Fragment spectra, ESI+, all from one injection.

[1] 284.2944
>33% | 284.294 [C18H38NO+ precursor]
8-33% | 57.070 [C4H9+] / 72.044 [C3H6NO+]
<8% | 55.054 [C4H7+] / 69.070 [C5H9+] / 85.101 [C6H13+] / 88.075 [C4H10NO+] / 102.091 [C5H12NO+] / 116.107 [C6H14NO+] / 130.122 [C7H16NO+]
-> Tentatively N,N-dimethylhexadecanamide, CCCCCCCCCCCCCCCC(=O)N(C)C or a related isomer (C18H37NO, [M+H]+). Likely class: Fatty Acyls. (p = 0.62). CE 27.5.
Possible structures for C18H37NO [M+H]+ (probability): N,N-dimethylhexadecanamide, CCCCCCCCCCCCCCCC(=O)N(C)C, p=0.62; none of these, p=0.38

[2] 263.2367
>33% | 67.054 [C5H7+] / 81.070 [C6H9+] / 95.085 [C7H11+] / 109.101 [C8H13+] / 263.237 [C18H31O+ precursor]
8-33% | 55.055 [C4H7+] / 79.054 [C6H7+] / 91.054 [C7H7+] / 93.070 [C7H9+] / 245.226 [C18H29+ loss of H2O]
-> The ion is C18H31O+. Likely class: Fatty Acyls. (p = 1.00). CE 27.5.

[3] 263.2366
>33% | 67.054 [C5H7+] / 81.070 [C6H9+] / 95.085 [C7H11+] / 109.101 [C8H13+] / 263.236 [C18H31O+ precursor]
8-33% | 55.055 [C4H7+] / 79.054 [C6H7+] / 91.054 [C7H7+] / 93.070 [C7H9+] / 245.226 [C18H29+ loss of H2O]
-> The ion is C18H31O+. Likely class: Fatty Acyls. (p = 1.00). CE 27.5.

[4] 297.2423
>33% | 55.055 [C4H7+] / 67.054 [C5H7+] / 69.070 [C5H9+] / 79.054 [C6H7+] / 81.070 [C6H9+] / 83.085 [C6H11+] / 95.085 [C7H11+] / 97.101 [C7H13+] / 109.101 [C8H13+] / 279.231 [C18H31O2+ loss of H2O]
-> Tentatively the lipid FA 18:1;O2 (C18H34O4, [M+H-H2O]+). (p = 0.53). CE 27.5.

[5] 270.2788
>33% | 270.279 [C17H36NO+ precursor]
8-33% | 57.070 [C4H9+]
<8% | 55.054 [C4H7+] / 67.054 [C5H7+] / 69.070 [C5H9+] / 71.085 [C5H11+] / 72.044 [C3H6NO+] / 102.091 [C5H12NO+] / 116.107 [C6H14NO+] / 130.122 [C7H16NO+]
-> Tentatively N,N-dimethylpentadecanamide, CCCCCCCCCCCCCCC(=O)N(C)C or a related isomer (C17H35NO, [M+H]+). Likely class: Fatty Acyls. (p = 0.57). CE 27.5.
Possible structures for C17H35NO [M+H]+ (probability): N,N-dimethylpentadecanamide, CCCCCCCCCCCCCCC(=O)N(C)C, p=0.57; none of these, p=0.43

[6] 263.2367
>33% | 67.054 [C5H7+] / 81.070 [C6H9+] / 95.085 [C7H11+] / 109.101 [C8H13+]
8-33% | 55.055 [C4H7+] / 69.070 [C5H9+] / 79.054 [C6H7+] / 91.054 [C7H7+] / 93.070 [C7H9+] / 263.236 [C18H31O+ precursor]
-> The ion is C18H31O+. Likely class: Fatty Acyls. (p = 1.00). CE 27.5.

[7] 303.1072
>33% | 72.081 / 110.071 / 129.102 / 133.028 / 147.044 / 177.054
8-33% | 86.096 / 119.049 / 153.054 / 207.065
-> By mass alone: 153.054 C8H9O3+, 129.102 C6H13N2O+, 110.071 C5H8N3+, 86.096 C5H12N+, 72.081 C4H10N+. CE 27.5.

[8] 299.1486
>33% | 69.033 [C4H5O+] / 107.085 [C8H11+] / 135.080 [C9H11O+]
8-33% | 55.055 [C4H7+] / 67.054 [C5H7+] / 83.049 [C5H7O+] / 85.028 [C4H5O2+] / 91.054 [C7H7+] / 111.044 [C6H7O2+] / 129.054 [C6H9O3+]
-> Likely formula C15H22O6 ([M+H]+, ion C15H23O6+). (p = 0.85). CE 27.5.

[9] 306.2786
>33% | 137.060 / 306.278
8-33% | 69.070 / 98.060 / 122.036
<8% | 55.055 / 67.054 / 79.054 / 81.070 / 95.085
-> By mass alone: 98.060 C5H8NO+, 81.070 C6H9+, 69.070 C5H9+, 67.054 C5H7+, 55.055 C4H7+. CE 27.5.

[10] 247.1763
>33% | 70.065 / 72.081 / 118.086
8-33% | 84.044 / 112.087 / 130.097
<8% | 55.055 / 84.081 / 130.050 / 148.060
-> Formula candidates: C10H23N4O3+ (score 0.36, explains 80%). By mass alone: 130.097 C5H12N3O+, 118.086 C5H12NO2+, 112.087 C5H10N3+, 84.044 C4H6NO+, 72.081 C4H10N+, 70.065 C4H8N+. CE 27.5.

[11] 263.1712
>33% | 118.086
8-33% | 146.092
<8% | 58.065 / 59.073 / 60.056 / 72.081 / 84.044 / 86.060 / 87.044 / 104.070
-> Formula candidates: C10H23N4O4+ (score 0.74, explains 100%). Top candidate: [M+H]+ of C10H22N4O4. If C10H23N4O4+: main product ions: 146.092 C5H12N3O2+, 118.086 C5H12NO2+, 87.044 C4H7O2+, 86.060 C4H8NO+. CE 27.5.

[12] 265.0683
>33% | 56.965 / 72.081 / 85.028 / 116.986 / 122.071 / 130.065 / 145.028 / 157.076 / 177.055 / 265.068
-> By mass alone: 157.076 C10H9N2+, 130.065 C9H8N+, 122.071 C6H8N3+, 85.028 C4H5O2+, 72.081 C4H10N+. CE 27.5.

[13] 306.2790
>33% | 67.054 [C5H7+] / 72.044 [C3H6NO+] / 81.070 [C6H9+]
8-33% | 55.055 [C4H7+] / 69.070 [C5H9+] / 79.054 [C6H7+] / 93.070 [C7H9+] / 95.085 [C7H11+] / 137.060 / 306.279 [C20H36NO+ precursor]
-> Likely the lipid FA 18:3 amide of dimethylamine (C20H35NO, [M+H]+). (p = 0.80). CE 27.5.

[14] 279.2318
>33% | 67.054 [C5H7+] / 81.070 [C6H9+] / 95.085 [C7H11+] / 149.023
8-33% | 55.055 [C4H7+] / 57.070 [C4H9+] / 69.070 [C5H9+] / 79.054 [C6H7+] / 109.101 [C8H13+] / 279.231 [C18H31O2+ precursor]
-> The ion is C18H31O2+. Likely class: Fatty Acyls. (p = 1.00). CE 27.5.

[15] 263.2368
>33% | 67.054 [C5H7+] / 81.070 [C6H9+] / 95.085 [C7H11+] / 109.101 [C8H13+] / 263.236 [C18H31O+ precursor]
8-33% | 55.054 [C4H7+] / 69.070 [C5H9+] / 79.054 [C6H7+] / 91.054 [C7H7+] / 93.070 [C7H9+]
-> The ion is C18H31O+. (p = 1.00). CE 27.5.

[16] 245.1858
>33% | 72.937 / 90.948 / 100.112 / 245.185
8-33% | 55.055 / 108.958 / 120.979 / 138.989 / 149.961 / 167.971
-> Likely formula C12H24N2O3 ([M+H]+, ion C12H25N2O3+). CE 27.5.

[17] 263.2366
>33% | 67.054 [C5H7+] / 81.070 [C6H9+] / 95.085 [C7H11+] / 109.101 [C8H13+]
8-33% | 69.070 [C5H9+] / 79.054 [C6H7+] / 91.054 [C7H7+] / 93.070 [C7H9+] / 107.085 [C8H11+] / 263.237 [C18H31O+ precursor]
-> The ion is C18H31O+. Likely class: Fatty Acyls. (p = 1.00). CE 27.5.

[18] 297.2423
>33% | 55.054 [C4H7+] / 67.054 [C5H7+] / 71.085 [C5H11+] / 81.070 [C6H9+] / 95.085 [C7H11+] / 99.080 [C6H11O+] / 147.116 [C11H15+] / 279.232 [C18H31O2+ loss of H2O]
8-33% | 69.070 [C5H9+] / 93.070 [C7H9+]
-> Tentatively the lipid FA 18:2;O (C18H32O3, [M+H]+). (p = 0.60). CE 27.5.

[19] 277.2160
>33% | 67.054 [C5H7+] / 79.054 [C6H7+] / 81.070 [C6H9+] / 91.054 [C7H7+] / 93.070 [C7H9+] / 107.085 [C8H11+]
8-33% | 55.055 [C4H7+] / 121.101 [C9H13+] / 135.117 [C10H15+] / 277.216 [C18H29O2+ precursor]
-> Likely the lipid FA 18:3;O (C18H30O3, [M+H-H2O]+). (p = 0.71). CE 27.5.

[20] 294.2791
>33% | 55.055 [C4H7+] / 58.029 [C2H4NO+] / 69.070 [C5H9+] / 81.070 [C6H9+]
8-33% | 57.070 [C4H9+] / 67.054 [C5H7+] / 83.085 [C6H11+] / 95.085 [C7H11+] / 109.101 [C8H13+] / 294.279 [C19H36NO+ precursor]
-> Likely the lipid FA 18:2 amide of methylamine (C19H35NO, [M+H]+). (p = 0.70). CE 27.5.

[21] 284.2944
>33% | 284.294 [C18H38NO+ precursor]
8-33% | 57.070 [C4H9+]
<8% | 55.054 [C4H7+] / 71.085 [C5H11+] / 72.044 [C3H6NO+] / 92.103 / 102.091 [C5H12NO+] / 116.107 [C6H14NO+] / 130.122 [C7H16NO+] / 193.130
-> Tentatively N,N-dimethylhexadecanamide, CCCCCCCCCCCCCCCC(=O)N(C)C or a related isomer (C18H37NO, [M+H]+). Likely class: Fatty Acyls. (p = 0.61). CE 27.5.
Possible structures for C18H37NO [M+H]+ (probability): N,N-dimethylhexadecanamide, CCCCCCCCCCCCCCCC(=O)N(C)C, p=0.61; none of these, p=0.39

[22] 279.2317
>33% | 67.054 [C5H7+] / 81.070 [C6H9+] / 95.085 [C7H11+] / 149.023
8-33% | 55.054 [C4H7+] / 79.054 [C6H7+] / 109.101 [C8H13+] / 174.984 / 212.999 / 279.231 [C18H31O2+ precursor]
-> Tentatively the lipid FA 18:2;O (C18H32O3, [M+H-H2O]+). (p = 0.53). CE 27.5.

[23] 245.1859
>33% | 86.096 [C5H12N+]
<8% | 70.065 / 72.937 / 79.054 / 91.054 / 120.979 / 132.102 / 138.989 / 167.971 / 245.186 [C12H25N2O3+ precursor]
-> Tentatively H-Leu-Ile-OH, CCC(C)C(NC(=O)C(N)CC(C)C)C(=O)O or a related isomer (C12H24N2O3, [M+H]+). Likely class: Carboxylic acids and derivatives. (p = 0.51). CE 27.5.
Possible structures for C12H24N2O3 [M+H]+ (probability): Isoleucylisoleucine, CCC(C)C(N)C(=O)NC(C(=O)O)C(C)CC, p=0.06; Leucylleucine, CC(C)CC(N)C(=O)NC(CC(C)C)C(=O)O, p=0.05; H-Leu-Ile-OH, CCC(C)C(NC(=O)C(N)CC(C)C)C(=O)O, p=0.05; H-Ile-Leu-OH, CCC(C)C(N)C(=O)NC(CC(C)C)C(=O)O, p=0.04; none of these, p=0.80

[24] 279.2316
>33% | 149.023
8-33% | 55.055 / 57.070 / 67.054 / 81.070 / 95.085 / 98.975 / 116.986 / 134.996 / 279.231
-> The ion is C18H31O2+. Some main peaks are unassigned, so the spectrum may be mixed. CE 27.5.

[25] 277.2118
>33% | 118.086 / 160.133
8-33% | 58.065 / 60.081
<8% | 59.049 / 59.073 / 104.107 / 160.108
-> Formula candidates: C13H29N2O4+ (score 0.75, explains 93%). If C13H29N2O4+: fragments: 160.133 C8H18NO2+, 118.086 C5H12NO2+, 60.081 C3H10N+, 58.065 C3H8N+. CE 27.5.

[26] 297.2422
>33% | 67.054 [C5H7+] / 81.070 [C6H9+] / 93.070 [C7H9+] / 95.085 [C7H11+]
8-33% | 55.055 [C4H7+] / 69.070 [C5H9+] / 79.054 [C6H7+] / 109.101 [C8H13+] / 121.101 [C9H13+] / 134.996
-> Tentatively the lipid FA 18:1;O2 (C18H34O4, [M+H-H2O]+). (p = 0.54). CE 27.5.

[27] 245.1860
>33% | 86.096 [C5H12N+]
8-33% | 72.937 / 90.947 / 138.989 / 167.971
<8% | 56.965 / 83.049 [C5H7O+] / 102.968 / 120.978 / 149.960
-> Tentatively Leucylleucine, CC(C)CC(N)C(=O)NC(CC(C)C)C(=O)O or a related isomer (C12H24N2O3, [M+H]+). Likely class: Carboxylic acids and derivatives. (p = 0.56). CE 27.5.
Possible structures for C12H24N2O3 [M+H]+ (probability): Leucylleucine, CC(C)CC(N)C(=O)NC(CC(C)C)C(=O)O, p=0.26; H-Leu-Ile-OH, CCC(C)C(NC(=O)C(N)CC(C)C)C(=O)O, p=0.08; 2-(2-aminohexanoylamino)-4-methylpentanoic acid, CCCCC(N)C(=O)NC(CC(C)C)C(=O)O, p=0.06; H-Ile-Leu-OH, CCC(C)C(N)C(=O)NC(CC(C)C)C(=O)O, p=0.05; none of these, p=0.55

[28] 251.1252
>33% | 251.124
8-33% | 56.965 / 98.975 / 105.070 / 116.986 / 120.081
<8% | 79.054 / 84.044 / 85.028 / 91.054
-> By mass alone: 120.081 C8H10N+, 85.028 C4H5O2+, 84.044 C4H6NO+, 79.054 C6H7+. CE 27.5.

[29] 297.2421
>33% | 67.054 [C5H7+] / 81.070 [C6H9+] / 95.085 [C7H11+]
8-33% | 55.055 [C4H7+] / 69.070 [C5H9+] / 79.054 [C6H7+] / 93.070 [C7H9+] / 107.085 [C8H11+] / 109.101 [C8H13+] / 279.232 [C18H31O2+ loss of H2O]
-> Tentatively the lipid FA 18:1;O2 (C18H34O4, [M+H-H2O]+). (p = 0.55). CE 27.5.

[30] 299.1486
>33% | 69.033 [C4H5O+] / 107.085 [C8H11+] / 135.080 [C9H11O+]
8-33% | 55.055 [C4H7+] / 67.054 [C5H7+] / 83.049 [C5H7O+] / 85.028 [C4H5O2+] / 91.054 [C7H7+] / 111.044 [C6H7O2+] / 129.054 [C6H9O3+]
-> Likely formula C15H22O6 ([M+H]+, ion C15H23O6+). (p = 0.85). CE 27.5.

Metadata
Species named by the depositors: Triticum aestivum
Mass spectrometer: Q Exactive
Dataset: Reference metabolome of Triticum aestivum, several tissues, redundant spectra removed
